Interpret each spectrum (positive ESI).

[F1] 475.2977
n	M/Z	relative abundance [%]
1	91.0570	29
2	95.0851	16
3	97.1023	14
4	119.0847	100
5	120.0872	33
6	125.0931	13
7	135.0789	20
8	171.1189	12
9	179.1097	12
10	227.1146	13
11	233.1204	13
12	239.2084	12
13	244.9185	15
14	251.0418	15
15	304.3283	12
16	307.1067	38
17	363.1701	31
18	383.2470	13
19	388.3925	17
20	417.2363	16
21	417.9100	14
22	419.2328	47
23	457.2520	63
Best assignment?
Low-mass fragments fit 119.0847 C9H11+, 95.0851 C7H11+. Observed at 36 s.

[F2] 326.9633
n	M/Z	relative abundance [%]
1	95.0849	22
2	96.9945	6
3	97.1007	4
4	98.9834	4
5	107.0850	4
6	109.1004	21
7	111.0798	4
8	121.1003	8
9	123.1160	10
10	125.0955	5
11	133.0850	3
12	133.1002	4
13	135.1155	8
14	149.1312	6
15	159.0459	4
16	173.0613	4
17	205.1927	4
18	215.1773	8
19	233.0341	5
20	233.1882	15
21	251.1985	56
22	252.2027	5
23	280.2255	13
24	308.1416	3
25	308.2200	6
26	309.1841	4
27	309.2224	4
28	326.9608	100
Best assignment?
Low-mass fragments fit 125.0955 C8H13O+, 123.1160 C9H15+, 121.1003 C9H13+, 111.0798 C7H11O+, 109.1004 C8H13+, 107.0850 C8H11+, 97.1007 C7H13+, 95.0849 C7H11+. Observed at 29 s.

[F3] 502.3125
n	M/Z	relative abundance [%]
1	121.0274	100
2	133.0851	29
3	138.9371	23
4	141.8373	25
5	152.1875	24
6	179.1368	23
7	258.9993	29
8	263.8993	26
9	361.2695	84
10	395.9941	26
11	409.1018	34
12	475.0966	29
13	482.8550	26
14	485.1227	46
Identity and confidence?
Tentative composition C29H44NO6+. A better scan would help confirm this. Observed at 87 s.

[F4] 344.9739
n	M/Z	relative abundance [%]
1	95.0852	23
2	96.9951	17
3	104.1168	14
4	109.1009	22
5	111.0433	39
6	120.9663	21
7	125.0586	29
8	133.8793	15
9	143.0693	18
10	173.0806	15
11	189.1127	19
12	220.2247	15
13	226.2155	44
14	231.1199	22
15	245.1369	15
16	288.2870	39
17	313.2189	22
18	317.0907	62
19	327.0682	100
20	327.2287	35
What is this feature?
Low-mass fragments fit 143.0693 C7H11O3+, 125.0586 C7H9O2+, 111.0433 C6H7O2+, 109.1009 C8H13+, 104.1168 C4H14N3+, 95.0852 C7H11+. Observed at 22 s.

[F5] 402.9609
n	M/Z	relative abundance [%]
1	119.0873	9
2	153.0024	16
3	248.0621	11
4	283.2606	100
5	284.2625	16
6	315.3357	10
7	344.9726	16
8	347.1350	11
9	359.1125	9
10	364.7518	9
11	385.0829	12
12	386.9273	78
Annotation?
Reads as inorganic or metal-containing ion. A better scan would help confirm this. Observed at 57 s.

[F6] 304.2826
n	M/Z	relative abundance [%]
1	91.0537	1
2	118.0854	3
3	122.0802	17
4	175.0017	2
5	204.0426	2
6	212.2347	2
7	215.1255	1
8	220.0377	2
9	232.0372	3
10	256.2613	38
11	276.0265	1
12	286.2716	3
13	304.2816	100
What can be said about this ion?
Tentatively N,N-bis(2-hydroxyethyl)tridecan-1-amine oxide, CCCCCCCCCCCCC[N+]([O-])(CCO)CCO or a related isomer (C17H37NO3, [M+H]+). Likely class: Organonitrogen compounds. Observed at 89 s.
Assigned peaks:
118.0854 C5H12NO2+ (loss of C12H26O)
122.0802 C4H12NO3+ (loss of C13H26)
212.2347 C14H30N+ (loss of C3H8O3)
256.2613 C16H34NO+ (loss of CH4O2)
286.2716 C17H36NO2+ (loss of H2O)
304.2816 C17H38NO3+ (precursor)
Possible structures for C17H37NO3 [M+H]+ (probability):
0.39 N,N-bis(2-hydroxyethyl)tridecan-1-amine oxide, CCCCCCCCCCCCC[N+]([O-])(CCO)CCO
0.61 none of these

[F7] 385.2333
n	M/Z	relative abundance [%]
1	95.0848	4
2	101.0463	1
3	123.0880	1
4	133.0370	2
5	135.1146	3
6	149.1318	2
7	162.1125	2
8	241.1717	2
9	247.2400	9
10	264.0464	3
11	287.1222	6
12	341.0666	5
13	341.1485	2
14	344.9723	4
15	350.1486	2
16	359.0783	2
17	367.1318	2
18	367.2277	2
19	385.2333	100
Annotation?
Low-mass fragments fit 149.1318 C11H17+, 95.0848 C7H11+. Observed at 52 s.

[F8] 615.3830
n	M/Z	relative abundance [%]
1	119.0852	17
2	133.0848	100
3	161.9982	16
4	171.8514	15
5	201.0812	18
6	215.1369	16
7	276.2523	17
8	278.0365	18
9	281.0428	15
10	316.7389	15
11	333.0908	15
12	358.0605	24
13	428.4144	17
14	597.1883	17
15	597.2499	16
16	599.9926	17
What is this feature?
Low-mass fragments fit 133.0848 C6H13O3+, 119.0852 C9H11+. Often a marker: 133.0848 (polyethylene glycol unit); isomers are possible. Observed at 35 s.

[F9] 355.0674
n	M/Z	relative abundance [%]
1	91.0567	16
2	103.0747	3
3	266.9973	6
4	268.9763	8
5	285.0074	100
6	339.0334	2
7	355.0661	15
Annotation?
Reads as siloxane background ion. Observed at 68 s.

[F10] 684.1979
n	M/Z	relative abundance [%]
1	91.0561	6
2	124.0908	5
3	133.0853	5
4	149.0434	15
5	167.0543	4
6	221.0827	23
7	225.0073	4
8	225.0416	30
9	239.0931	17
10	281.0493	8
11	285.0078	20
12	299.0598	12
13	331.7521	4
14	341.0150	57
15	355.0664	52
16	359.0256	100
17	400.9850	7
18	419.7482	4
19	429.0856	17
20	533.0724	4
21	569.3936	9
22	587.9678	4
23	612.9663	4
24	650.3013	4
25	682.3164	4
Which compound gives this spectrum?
Reads as siloxane background ion. Observed at 40 s.

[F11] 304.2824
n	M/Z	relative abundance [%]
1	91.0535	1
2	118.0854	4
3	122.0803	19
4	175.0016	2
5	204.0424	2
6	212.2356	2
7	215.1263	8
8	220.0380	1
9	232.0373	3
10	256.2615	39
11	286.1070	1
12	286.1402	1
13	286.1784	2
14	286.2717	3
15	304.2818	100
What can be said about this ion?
Tentatively N,N-bis(2-hydroxyethyl)tridecan-1-amine oxide, CCCCCCCCCCCCC[N+]([O-])(CCO)CCO or a related isomer (C17H37NO3, [M+H]+). Likely class: Organonitrogen compounds. Observed at 26 s.
Assigned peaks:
118.0854 C5H12NO2+ (loss of C12H26O)
122.0803 C4H12NO3+ (loss of C13H26)
212.2356 C14H30N+ (loss of C3H8O3)
256.2615 C16H34NO+ (loss of CH4O2)
286.2717 C17H36NO2+ (loss of H2O)
304.2818 C17H38NO3+ (precursor)
Possible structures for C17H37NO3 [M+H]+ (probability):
0.66 N,N-bis(2-hydroxyethyl)tridecan-1-amine oxide, CCCCCCCCCCCCC[N+]([O-])(CCO)CCO
0.03 CC(C)CCCCCCCCCC[N+]([O-])(CCO)CCO (in silico)
0.31 none of these

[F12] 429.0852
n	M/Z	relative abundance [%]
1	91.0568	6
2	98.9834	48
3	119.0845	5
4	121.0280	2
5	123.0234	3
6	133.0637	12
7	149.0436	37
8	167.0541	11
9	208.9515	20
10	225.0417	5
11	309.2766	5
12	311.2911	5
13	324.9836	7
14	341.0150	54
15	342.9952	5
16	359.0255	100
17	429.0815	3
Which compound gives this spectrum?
Reads as siloxane background ion. Observed at 43 s.

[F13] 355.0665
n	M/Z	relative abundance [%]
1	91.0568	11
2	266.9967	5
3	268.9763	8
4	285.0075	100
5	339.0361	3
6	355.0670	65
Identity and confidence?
Reads as siloxane background ion. Observed at 2 s.

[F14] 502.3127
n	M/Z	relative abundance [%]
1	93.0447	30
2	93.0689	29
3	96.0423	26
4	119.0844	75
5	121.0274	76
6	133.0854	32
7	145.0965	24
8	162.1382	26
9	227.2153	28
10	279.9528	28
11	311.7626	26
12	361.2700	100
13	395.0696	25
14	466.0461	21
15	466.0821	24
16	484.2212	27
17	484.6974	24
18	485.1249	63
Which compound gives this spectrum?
Tentative composition C29H44NO6+. A better scan would help confirm this. Observed at 24 s.

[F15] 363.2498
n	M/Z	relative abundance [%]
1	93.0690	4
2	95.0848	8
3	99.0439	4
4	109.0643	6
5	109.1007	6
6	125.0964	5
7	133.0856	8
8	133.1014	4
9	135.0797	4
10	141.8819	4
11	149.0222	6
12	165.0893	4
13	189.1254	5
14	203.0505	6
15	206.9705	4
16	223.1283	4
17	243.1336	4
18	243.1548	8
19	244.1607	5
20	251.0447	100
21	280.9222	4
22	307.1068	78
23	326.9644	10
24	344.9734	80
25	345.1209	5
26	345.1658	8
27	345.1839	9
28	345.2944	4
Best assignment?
Tentative composition C22H35O4+. A better scan would help confirm this. Some main peaks are unassigned, so the spectrum may be mixed. Observed at 28 s.

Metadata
Organism or sample type: Homo sapiens
Instrument: LTQ Orbitrap Velos
Preparation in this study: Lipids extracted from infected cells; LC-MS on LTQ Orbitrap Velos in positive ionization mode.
Strain: 2B4
Material: cells
Method: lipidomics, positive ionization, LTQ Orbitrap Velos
Treatment: icSARS-CoV infection
Time: 60 h post-infection
Dose: MOI 5
Project: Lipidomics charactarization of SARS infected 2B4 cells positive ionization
